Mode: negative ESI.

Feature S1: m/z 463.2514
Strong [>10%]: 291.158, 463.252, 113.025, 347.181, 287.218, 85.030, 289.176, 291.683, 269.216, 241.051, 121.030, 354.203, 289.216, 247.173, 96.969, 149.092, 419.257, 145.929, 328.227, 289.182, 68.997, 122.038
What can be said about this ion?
Mass differences fit C6H8O6 to 287.218. No formula scored well. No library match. It comes off at 7.3 min. Collision energy 15.

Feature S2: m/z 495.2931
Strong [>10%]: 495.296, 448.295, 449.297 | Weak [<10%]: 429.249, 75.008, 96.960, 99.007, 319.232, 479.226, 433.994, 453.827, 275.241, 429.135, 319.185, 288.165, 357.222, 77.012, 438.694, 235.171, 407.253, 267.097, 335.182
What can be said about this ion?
Ion formula C27H43O8-; adduct and structure open. A better scan would help confirm this. It comes off at 7.3 min. Collision energy 15.

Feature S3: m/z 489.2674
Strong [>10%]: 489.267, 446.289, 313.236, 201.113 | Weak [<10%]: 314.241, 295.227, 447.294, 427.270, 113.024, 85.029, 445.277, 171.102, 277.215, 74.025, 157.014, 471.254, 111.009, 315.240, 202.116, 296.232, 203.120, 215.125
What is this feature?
Ion formula C24H41O10-; adduct and structure open. A better scan would help confirm this. It comes off at 7.3 min. Collision energy 15.

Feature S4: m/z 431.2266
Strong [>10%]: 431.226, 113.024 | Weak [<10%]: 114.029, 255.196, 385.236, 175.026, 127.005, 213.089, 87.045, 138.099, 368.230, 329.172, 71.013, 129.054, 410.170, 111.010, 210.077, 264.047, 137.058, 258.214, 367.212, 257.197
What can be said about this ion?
Mass differences fit CH2O2 + H2O to 367.212, C6H8O6 to 255.196. No formula scored well. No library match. It comes off at 7.4 min. Collision energy 15.

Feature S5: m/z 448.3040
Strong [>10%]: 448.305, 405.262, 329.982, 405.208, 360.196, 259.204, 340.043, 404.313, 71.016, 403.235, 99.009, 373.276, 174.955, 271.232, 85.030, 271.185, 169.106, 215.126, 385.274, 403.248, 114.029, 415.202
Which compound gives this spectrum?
Ion formula probably C26H42NO5-. A better scan would help confirm this. It comes off at 7.3 min. Collision energy 15.

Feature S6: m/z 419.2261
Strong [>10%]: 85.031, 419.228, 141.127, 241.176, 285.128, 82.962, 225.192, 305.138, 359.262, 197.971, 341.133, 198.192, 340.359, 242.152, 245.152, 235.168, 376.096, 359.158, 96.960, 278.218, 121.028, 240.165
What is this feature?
Ion formula C20H35O9-; adduct and structure open. A better scan would help confirm this. Some main peaks are unassigned, so the spectrum may be mixed. It comes off at 7.4 min. Collision energy 15.

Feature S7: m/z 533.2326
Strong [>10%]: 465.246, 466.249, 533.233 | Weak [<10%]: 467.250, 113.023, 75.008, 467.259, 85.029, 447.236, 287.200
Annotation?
[M-H+HCOONa]- of C25H38O8; a weak lead is Androsterone glucuronide, CC12CCC3C(CCC4CC(OC5OC(C(=O)O)C(O)C(O)C5O)CCC43C)C1CCC2=O or something close to it. Class: Steroids and steroid derivatives. This ion alone may not settle the call. It comes off at 7.2 min. Collision energy 15.

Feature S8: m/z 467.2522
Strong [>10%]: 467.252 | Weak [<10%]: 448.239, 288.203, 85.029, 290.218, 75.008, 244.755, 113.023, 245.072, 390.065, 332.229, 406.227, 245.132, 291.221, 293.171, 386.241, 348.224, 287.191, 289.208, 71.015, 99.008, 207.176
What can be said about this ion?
Mass differences fit C6H8O6 to 291.221, C6H12O6 to 287.191. No formula scored well. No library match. It comes off at 7.2 min. Collision energy 15.

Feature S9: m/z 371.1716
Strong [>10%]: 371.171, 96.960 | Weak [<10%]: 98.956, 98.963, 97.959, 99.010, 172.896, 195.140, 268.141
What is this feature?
Tentatively epiandrosterone sulfate, CC12CCC3C(CCC4CC(OS(=O)(=O)O)CCC43C)C1CCC2=O (C19H30O5S, [M-H]-). Class: Steroids and steroid derivatives. What was isolated is the M+2 isotope of that ion. It comes off at 7.2 min. Collision energy 15.

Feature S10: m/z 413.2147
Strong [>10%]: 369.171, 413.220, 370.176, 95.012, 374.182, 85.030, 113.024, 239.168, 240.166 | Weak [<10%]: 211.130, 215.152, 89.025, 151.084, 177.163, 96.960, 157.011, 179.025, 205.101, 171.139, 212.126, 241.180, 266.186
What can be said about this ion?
Ion formula probably C21H33O8-. A better scan would help confirm this. Some main peaks are unassigned, so the spectrum may be mixed. It comes off at 7.2 min. Collision energy 15.

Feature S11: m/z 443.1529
Strong [>10%]: 223.133 [C13H19O3-], 113.024 [C5H5O3-], 267.124 [C14H19O5-], 180.147, 85.028, 177.128 [C12H17O-], 179.142, 95.013 [C5H3O2-], 268.128, 224.135, 267.194, 377.178, 193.033, 364.284 | Weak [<10%]: 209.994, 225.183, 175.027 [C6H7O6-], 311.220, 71.014 [C3H3O2-], 420.416, 377.168, 268.199
Which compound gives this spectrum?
Ion formula probably C20H27O11-. A better scan would help confirm this. It comes off at 7.2 min. Collision energy 15.

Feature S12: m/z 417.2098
Strong [>10%]: 417.209 [C20H33O9- (precursor)], 241.181 [C14H25O3-] | Weak [<10%]: 85.028, 243.197 [C14H27O3-], 242.184, 399.199, 197.192 [C13H25O-], 75.007, 113.022, 113.027, 299.188 [C16H27O5-], 223.167, 114.027, 244.193, 259.819, 116.929, 401.209, 253.053, 397.265, 62.011, 157.012, 157.125 [C9H17O2-]
Identity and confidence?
Ion formula probably C20H33O9-. A better scan would help confirm this. It comes off at 7.2 min. Collision energy 15.

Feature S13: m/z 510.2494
Strong [>10%]: 510.250 [C26H40NO7S- (precursor)], 96.960 [HO4S-] | Weak [<10%]: 430.293 [C26H40NO4-], 465.245, 431.295, 467.258, 466.249, 466.182, 412.282, 113.023 [C5H5O3-]
Annotation?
Tentatively CC(CCC(=O)NCC(=O)O)C1CCC2C3CC=C4CC(OS(=O)(=O)O)CCC4(C)C3CCC12C (C26H41NO7S, [M-H]-). It comes off at 7.3 min. Collision energy 15.
Chance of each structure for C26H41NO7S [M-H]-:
  CC(CCC(=O)NCC(=O)O)C1CCC2C3CC=C4CC(OS(=O)(=O)O)CCC4(C)C3CCC12C: 54%
  something else: 46%

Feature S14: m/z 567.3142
Strong [>10%]: 567.313 [C30H47O10- (precursor)] | Weak [<10%]: 391.283 [C24H39O4-], 505.315 [C29H45O7-], 392.285, 506.317, 113.024 [C5H5O3-], 434.298, 523.322, 549.301, 85.030 [C4H5O2-], 507.293 [C28H43O8-], 449.291 [C26H41O6-], 549.293, 346.282, 507.319
Identity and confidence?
[M-H]- of C30H48O10; a weak lead is deoxycholic acid 3-glucuronide, CC(CCC(=O)O)C1CCC2C3CCC4CC(OC5OC(C(=O)O)C(O)C(O)C5O)CCC4(C)C3CC(O)C12C or something close to it. It comes off at 7.4 min. Collision energy 15.
Chance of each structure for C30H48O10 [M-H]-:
  deoxycholic acid 3-glucuronide, CC(CCC(=O)O)C1CCC2C3CCC4CC(OC5OC(C(=O)O)C(O)C(O)C5O)CCC4(C)C3CC(O)C12C: 49%
  hyodeoxycholate 6-O-(beta-glucuronate), CC(CCC(=O)O)C1CCC2C3CC(OC4OC(C(=O)O)C(O)C(O)C4O)C4CC(O)CCC4(C)C3CCC12C: 6%
  something else: 45%

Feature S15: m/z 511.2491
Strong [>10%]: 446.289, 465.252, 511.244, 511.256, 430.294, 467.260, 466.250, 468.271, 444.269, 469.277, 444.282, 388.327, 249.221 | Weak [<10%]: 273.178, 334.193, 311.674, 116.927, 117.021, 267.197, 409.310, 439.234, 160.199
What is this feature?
Ion formula C24H40NaO10-; adduct and structure open. This ion alone may not settle the call. Some main peaks are unassigned, so the spectrum may be mixed. It comes off at 7.4 min. Collision energy 15.

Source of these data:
Mass spectrometer: Waters SYNAPT G2-S
